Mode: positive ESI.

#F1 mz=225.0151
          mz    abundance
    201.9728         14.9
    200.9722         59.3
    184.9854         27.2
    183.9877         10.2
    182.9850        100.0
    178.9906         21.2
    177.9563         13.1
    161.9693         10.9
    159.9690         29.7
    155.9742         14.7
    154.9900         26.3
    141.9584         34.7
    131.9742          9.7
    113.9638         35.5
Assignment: Likely inorganic or metal-containing ion. Confidence 0.80. RT 1550 s.

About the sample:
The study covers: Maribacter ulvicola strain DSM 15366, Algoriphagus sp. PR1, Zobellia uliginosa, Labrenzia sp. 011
Sample: extract: SPE with methanol steps (20, 50, 100%); medium: marine broth
Dataset: SPE extracts of four marine bacteria cultured in marine broth
Repository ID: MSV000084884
